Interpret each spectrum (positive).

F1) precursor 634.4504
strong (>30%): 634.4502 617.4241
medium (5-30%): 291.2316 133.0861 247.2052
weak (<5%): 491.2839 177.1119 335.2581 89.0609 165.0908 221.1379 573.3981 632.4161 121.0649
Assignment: Tentatively Nonoxynol-9, CCCCCCCCCc1ccc(OCCOCCOCCOCCOCCOCCOCCOCCOCCO)cc1 (C33H60O10, [M+NH4]+). Class: Phenol ethers. (p = 0.64). It comes off at 1.4 min.
Peak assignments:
- 133.0861 = C6H13O3+
- 165.0908 = C10H13O2+
- 177.1119 = C8H17O4+
- 247.2052 = C17H27O+
- 291.2316 = C19H31O2+
- 335.2581 = C21H35O3+
- 491.2839 = C24H43O10+
- 617.4241 = C33H61O10+
- 634.4502 = C33H64NO10+ precursor
Possible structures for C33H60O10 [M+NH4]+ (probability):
- Nonoxynol-9, CCCCCCCCCc1ccc(OCCOCCOCCOCCOCCOCCOCCOCCOCCO)cc1: 0.64
- CCC(C)CCC(CC)c1ccc(OCCOCCOCCOCCOCCOCCOCCOCCOCCO)cc1: 0.07
- CCC(C)CC(C)(CC)c1ccc(OCCOCCOCCOCCOCCOCCOCCOCCOCCO)cc1: 0.06
- CCCCCCC(C)(C)c1ccc(OCCOCCOCCOCCOCCOCCOCCOCCOCCO)cc1: 0.04
- none of these: 0.19

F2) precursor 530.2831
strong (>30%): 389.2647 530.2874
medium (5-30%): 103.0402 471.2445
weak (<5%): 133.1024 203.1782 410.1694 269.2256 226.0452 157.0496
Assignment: Ion formula probably C26H45NO8P+. A better scan would help confirm this. It comes off at 1.5 min.

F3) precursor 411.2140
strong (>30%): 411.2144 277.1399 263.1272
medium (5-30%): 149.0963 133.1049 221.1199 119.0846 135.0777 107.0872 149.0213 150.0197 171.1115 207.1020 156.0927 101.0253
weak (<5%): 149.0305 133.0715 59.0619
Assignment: Ion formula probably C23H32NaO5+. This spectrum alone may not be enough to confirm it. (p = 0.53). It comes off at 1.5 min.
Peak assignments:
- 119.0846 = C9H11+
- 135.0777 = C7H12NaO+
- 149.0213 = C6H6NaO3+
- 149.0963 = C10H13O+
- 156.0927 = C12H12+•
- 207.1020 = C12H15O3+
- 263.1272 = C15H19O4+
- 277.1399 = C14H22NaO4+
- 411.2144 = C23H32NaO5+ precursor

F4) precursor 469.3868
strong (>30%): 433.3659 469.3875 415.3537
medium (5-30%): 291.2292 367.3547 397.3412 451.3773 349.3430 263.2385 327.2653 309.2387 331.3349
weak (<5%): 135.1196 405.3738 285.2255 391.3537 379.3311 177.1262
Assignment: Ion formula probably C28H53O5+. A better scan would help confirm this. It comes off at 1.5 min.

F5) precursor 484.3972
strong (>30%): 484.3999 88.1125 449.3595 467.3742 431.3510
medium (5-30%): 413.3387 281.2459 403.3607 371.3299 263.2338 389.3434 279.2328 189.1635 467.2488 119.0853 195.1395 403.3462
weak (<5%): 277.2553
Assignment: Ion formula probably C28H54NO5+. (p = 0.80). It comes off at 1.5 min.
Peak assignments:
- 88.1125 = C5H14N+
- 119.0853 = C9H11+
- 189.1635 = C14H21+
- 279.2328 = C18H31O2+
- 281.2459 = C18H33O2+
- 371.3299 = C26H43O+
- 389.3434 = C26H45O2+
- 431.3510 = C28H47O3+
- 467.3742 = C28H51O5+
- 484.3999 = C28H54NO5+ precursor

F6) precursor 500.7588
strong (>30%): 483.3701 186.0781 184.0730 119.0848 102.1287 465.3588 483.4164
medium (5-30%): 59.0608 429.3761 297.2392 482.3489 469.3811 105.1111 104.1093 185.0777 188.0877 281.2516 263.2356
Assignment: Small ions: 119.0848 C9H11+, 102.1287 C6H16N+, 59.0608 C2H7N2+. It comes off at 1.5 min.

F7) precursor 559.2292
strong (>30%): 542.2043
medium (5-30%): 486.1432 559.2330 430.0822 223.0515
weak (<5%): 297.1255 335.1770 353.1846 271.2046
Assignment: Candidate ion formulas, none certain: C32H32N4NaO4+, score 0.23; C28H36ClN4O6+, score 0.09. Mass differences fit NH3 to 542.2043. It comes off at 1.5 min.

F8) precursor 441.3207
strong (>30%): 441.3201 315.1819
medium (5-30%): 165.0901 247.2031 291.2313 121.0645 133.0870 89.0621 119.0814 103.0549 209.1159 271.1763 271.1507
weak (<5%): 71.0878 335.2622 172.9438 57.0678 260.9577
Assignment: Ion C25H45O6+, likely [M+H]+ of C25H44O6; structure open. A better scan would help confirm this. (p = 0.85). It comes off at 1.6 min.
Peak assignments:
- 103.0549 = C8H7+
- 121.0645 = C8H9O+
- 165.0901 = C10H13O2+
- 291.2313 = C19H31O2+
- 315.1819 = C16H27O6+
- 441.3201 = C25H45O6+ precursor
Possible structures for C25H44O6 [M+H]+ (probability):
- CCCCCCC(C)(C)c1ccc(OCCOCCOCCOCCOCCO)cc1: 0.29
- CCCCCCCCCc1ccc(OCCOCCOCCOCCOCCO)cc1: 0.28
- none of these: 0.43

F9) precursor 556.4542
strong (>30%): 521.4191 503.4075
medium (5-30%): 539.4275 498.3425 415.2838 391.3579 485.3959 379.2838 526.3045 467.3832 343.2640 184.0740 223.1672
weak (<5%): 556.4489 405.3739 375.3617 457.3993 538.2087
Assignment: Ion formula probably C32H62NO6+. (p = 0.59). It comes off at 1.6 min.
Peak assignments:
- 375.3617 = C26H47O+
- 391.3579 = C26H47O2+
- 405.3739 = C27H49O2+
- 485.3959 = C32H53O3+
- 503.4075 = C32H55O4+
- 521.4191 = C32H57O5+
- 539.4275 = C32H59O6+
Possible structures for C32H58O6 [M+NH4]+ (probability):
- 13,20-dioxodotriacontanedioic acid, O=C(O)CCCCCCCCCCCC(=O)CCCCCCC(=O)CCCCCCCCCCCC(=O)O: 0.34
- none of these: 0.66

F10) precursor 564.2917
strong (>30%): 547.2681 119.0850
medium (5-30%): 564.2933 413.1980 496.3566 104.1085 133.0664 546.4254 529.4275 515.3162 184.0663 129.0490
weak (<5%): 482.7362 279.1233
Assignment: Candidate ion formulas, none certain: C29H46N3O4S2+, score 0.10. Mass differences fit NH3 to 547.2681. Small ions: 119.0850 C9H11+. It comes off at 1.6 min.

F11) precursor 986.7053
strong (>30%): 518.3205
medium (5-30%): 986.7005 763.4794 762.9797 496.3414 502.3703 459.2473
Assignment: Ion C54H100NO14+, likely [2M+NH4]+ of C27H48O7; structure open. Another ion of the same compound would help confirm this. (p = 0.74). It comes off at 1.6 min.
Peak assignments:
- 496.3414 = C31H46NO4+
- 502.3703 = C34H48NO2+
- 518.3205 = C37H42O2+•
- 763.4794 = C39H71O14+

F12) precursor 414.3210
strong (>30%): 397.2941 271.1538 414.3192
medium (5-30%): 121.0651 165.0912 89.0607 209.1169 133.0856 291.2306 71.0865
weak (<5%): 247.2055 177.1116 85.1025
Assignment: Ion C23H44NO5+, likely [M+NH4]+ of C23H40O5; structure open. (p = 0.96). It comes off at 1.6 min.
Peak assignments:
- 71.0865 = C5H11+
- 121.0651 = C8H9O+
- 165.0912 = C10H13O2+
- 209.1169 = C12H17O3+
- 271.1538 = C14H23O5+
- 397.2941 = C23H41O5+
- 414.3192 = C23H44NO5+ precursor
Possible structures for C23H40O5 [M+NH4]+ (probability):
- CCCCCCC(C)(C)c1ccc(OCCOCCOCCOCCO)cc1: 0.30
- none of these: 0.70

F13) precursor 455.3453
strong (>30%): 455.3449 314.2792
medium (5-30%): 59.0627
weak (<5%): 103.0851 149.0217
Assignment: Ion formula C25H47N2O5+; adduct and structure open. Another ion of the same compound would help confirm this. It comes off at 1.6 min.

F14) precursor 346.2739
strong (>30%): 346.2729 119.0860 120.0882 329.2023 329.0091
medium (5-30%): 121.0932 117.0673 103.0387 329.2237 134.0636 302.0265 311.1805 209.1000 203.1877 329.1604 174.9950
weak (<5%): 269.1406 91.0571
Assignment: Ion formula probably C22H36NO2+. It comes off at 1.6 min.

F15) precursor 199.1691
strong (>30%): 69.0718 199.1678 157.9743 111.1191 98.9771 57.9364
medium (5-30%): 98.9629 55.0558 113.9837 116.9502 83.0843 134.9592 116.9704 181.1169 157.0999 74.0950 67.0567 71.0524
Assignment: Ion formula probably C12H23O2+. This spectrum alone may not be enough to confirm it. Some main peaks are unassigned, so the spectrum may be mixed. It comes off at 1.7 min.

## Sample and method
Source: Homo sapiens
Clinical group: metabolic syndrome
Material: plasma
Time: visit 3
Dataset: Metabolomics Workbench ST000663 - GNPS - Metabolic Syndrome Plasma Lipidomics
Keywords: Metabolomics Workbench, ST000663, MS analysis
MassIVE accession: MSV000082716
